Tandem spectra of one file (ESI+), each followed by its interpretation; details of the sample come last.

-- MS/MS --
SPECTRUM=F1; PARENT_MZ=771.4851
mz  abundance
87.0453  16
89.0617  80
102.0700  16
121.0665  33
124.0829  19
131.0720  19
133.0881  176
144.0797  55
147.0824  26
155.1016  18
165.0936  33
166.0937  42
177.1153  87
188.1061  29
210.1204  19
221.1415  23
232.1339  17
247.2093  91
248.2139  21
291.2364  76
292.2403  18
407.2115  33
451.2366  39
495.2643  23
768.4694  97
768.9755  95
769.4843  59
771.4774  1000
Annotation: Small ions: 89.0617 C4H9O2+, 87.0453 C4H7O2+. Often a marker: 89.0617 (polyethylene glycol unit); isomers are possible. Eluted at 417 s.

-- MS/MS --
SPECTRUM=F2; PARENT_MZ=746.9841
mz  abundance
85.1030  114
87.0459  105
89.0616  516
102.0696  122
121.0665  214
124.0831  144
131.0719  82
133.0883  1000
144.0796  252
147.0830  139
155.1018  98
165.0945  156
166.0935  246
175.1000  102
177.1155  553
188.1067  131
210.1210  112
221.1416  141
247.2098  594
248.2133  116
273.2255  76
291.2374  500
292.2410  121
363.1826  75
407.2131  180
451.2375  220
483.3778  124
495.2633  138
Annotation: Small ions: 89.0616 C4H9O2+, 87.0459 C4H7O2+, 85.1030 C6H13+. Often a marker: 89.0616 (polyethylene glycol unit); isomers are possible. Eluted at 417 s.

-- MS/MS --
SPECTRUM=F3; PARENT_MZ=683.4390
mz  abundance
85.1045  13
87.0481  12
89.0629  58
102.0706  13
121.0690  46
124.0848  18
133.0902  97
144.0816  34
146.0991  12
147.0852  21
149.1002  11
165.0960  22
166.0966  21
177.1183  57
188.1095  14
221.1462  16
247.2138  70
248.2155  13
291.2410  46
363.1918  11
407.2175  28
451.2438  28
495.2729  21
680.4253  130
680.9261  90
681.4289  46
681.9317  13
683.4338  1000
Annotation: Tentative composition C35H64NaO11+. A better scan would help confirm this. Eluted at 419 s.

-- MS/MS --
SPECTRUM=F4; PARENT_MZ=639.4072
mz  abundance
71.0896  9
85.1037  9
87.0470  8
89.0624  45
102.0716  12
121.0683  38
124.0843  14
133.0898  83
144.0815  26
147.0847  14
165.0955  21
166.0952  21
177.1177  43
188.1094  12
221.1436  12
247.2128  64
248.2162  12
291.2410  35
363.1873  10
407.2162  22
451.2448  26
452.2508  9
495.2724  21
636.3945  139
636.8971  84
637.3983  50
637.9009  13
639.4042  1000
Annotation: Tentative composition C33H60NaO10+. A better scan would help confirm this. Eluted at 421 s.

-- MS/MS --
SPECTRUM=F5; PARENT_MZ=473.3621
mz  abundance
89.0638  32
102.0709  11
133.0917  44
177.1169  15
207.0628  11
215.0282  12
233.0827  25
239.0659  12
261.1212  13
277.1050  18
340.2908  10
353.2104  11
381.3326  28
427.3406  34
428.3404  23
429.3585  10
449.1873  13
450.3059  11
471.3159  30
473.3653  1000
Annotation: C30H49O4+; most likely C30H48O4 as [M+H]+. No structure assigned. Eluted at 430 s.

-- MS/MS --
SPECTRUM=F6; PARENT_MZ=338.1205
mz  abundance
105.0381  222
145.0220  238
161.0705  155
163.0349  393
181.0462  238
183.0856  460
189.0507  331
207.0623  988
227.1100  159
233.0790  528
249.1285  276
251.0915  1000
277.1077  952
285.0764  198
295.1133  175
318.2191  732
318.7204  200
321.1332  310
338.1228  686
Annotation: Neutral losses: HNCO to 295.1133. Formula candidates: C12H24N3O4S2+ 0.09. Eluted at 436 s.

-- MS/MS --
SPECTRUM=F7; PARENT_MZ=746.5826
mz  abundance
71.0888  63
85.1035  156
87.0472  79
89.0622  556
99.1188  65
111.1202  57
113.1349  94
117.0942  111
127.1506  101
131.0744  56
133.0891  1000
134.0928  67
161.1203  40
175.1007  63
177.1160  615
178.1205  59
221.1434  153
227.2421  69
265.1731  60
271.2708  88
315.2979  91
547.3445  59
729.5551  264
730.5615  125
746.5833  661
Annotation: Neutral losses: NH3 to 729.5551. Small ions: 99.1188 C7H15+. Eluted at 437 s.

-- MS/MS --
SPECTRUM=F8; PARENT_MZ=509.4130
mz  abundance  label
71.0876  199  C5H11+
85.1030  316  C6H13+
87.0446  73  C4H7O2+
89.0613  1000
90.0633  83
111.1187  102  C8H15+
133.0880  856
134.0899  98
144.0797  119
151.0985  53  C6H15O4+
177.1149  570
178.1186  70
207.0598  55
221.1423  102
239.1521  66  C10H23O6+
251.0818  91
277.0979  59
283.1784  117  C12H27O7+
289.1680  100
296.1985  62
321.2463  51
327.2058  78  C14H31O8+
333.1968  187
340.2164  55
377.2166  76
451.2227  57
483.2957  100
507.3379  557
Annotation: Tentative composition C27H57O8+. Estimated probability 0.52. Eluted at 439 s.
Chance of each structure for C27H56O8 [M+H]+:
CCCCCCCCCCCCCOCCOCCOCCOCCOCCOCCOCCO 21%
CC(C)CCCCCCCCCCOCCOCCOCCOCCOCCOCCOCCO 4%
not listed 75%

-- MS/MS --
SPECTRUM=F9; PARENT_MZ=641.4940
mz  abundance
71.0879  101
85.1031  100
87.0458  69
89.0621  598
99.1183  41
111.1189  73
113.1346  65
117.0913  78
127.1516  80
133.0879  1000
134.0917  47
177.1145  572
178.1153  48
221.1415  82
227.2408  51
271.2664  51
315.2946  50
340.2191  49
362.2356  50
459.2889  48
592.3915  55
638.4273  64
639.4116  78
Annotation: Small ions: 113.1346 C8H17+, 111.1189 C8H15+, 87.0458 C4H7O2+, 85.1031 C6H13+. Eluted at 439 s.

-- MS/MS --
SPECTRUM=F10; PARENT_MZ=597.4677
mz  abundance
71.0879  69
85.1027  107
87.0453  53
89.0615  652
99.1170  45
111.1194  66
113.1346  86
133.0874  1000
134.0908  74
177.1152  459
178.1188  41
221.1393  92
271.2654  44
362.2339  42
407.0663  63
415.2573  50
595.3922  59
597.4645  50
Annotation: Small ions: 113.1346 C8H17+, 89.0615 C4H9O2+, 87.0453 C4H7O2+, 85.1027 C6H13+. Often a marker: 89.0615 (polyethylene glycol unit); isomers are possible. Eluted at 440 s.

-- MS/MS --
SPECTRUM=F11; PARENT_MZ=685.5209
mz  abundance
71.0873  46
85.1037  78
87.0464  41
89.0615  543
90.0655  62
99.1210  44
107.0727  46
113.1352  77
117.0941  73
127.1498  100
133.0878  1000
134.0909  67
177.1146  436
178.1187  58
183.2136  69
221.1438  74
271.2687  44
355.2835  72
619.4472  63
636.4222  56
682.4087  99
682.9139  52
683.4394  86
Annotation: Small ions: 127.1498 C9H19+, 89.0615 C4H9O2+. Often a marker: 89.0615 (polyethylene glycol unit); isomers are possible. Eluted at 440 s.

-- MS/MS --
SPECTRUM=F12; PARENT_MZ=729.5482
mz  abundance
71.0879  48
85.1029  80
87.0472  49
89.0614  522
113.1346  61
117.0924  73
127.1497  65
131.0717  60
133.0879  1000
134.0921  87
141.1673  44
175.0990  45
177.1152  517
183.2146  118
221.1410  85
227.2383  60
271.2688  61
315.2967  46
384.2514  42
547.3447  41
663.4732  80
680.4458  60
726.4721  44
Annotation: Small ions: 127.1497 C9H19+, 113.1346 C8H17+, 89.0614 C4H9O2+, 85.1029 C6H13+. Often a marker: 89.0614 (polyethylene glycol unit); isomers are possible. Eluted at 446 s.

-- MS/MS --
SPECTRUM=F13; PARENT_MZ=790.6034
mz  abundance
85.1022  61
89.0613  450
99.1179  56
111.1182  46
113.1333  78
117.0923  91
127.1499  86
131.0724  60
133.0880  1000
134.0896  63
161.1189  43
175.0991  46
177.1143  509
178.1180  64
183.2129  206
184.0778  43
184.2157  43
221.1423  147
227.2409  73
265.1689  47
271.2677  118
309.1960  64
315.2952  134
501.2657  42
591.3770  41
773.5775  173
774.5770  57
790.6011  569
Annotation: Neutral losses: NH3 to 773.5775. Small ions: 127.1499 C9H19+, 113.1333 C8H17+, 99.1179 C7H15+, 89.0613 C4H9O2+, 85.1022 C6H13+. Often a marker: 89.0613 (polyethylene glycol unit); isomers are possible. Eluted at 446 s.

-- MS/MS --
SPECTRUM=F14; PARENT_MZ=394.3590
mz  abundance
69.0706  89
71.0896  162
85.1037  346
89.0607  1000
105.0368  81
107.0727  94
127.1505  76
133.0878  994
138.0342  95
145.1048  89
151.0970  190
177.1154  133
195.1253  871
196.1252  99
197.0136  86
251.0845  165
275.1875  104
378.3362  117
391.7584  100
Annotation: Small ions: 89.0607 C4H9O2+, 69.0706 C5H9+. Often a marker: 89.0607 (polyethylene glycol unit); isomers are possible. Eluted at 452 s.

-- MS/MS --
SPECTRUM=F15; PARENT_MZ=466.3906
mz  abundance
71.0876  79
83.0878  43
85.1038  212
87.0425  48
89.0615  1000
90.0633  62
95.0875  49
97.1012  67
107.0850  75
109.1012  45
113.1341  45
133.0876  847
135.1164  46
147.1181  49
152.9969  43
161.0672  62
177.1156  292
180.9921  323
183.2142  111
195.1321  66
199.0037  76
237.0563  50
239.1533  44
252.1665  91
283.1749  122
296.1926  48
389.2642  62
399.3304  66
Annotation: Small ions: 97.1012 C7H13+, 89.0615 C4H9O2+. Often a marker: 89.0615 (polyethylene glycol unit); isomers are possible. Eluted at 453 s.

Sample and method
Species: Homo sapiens
Mass spectrometer: maXis
Study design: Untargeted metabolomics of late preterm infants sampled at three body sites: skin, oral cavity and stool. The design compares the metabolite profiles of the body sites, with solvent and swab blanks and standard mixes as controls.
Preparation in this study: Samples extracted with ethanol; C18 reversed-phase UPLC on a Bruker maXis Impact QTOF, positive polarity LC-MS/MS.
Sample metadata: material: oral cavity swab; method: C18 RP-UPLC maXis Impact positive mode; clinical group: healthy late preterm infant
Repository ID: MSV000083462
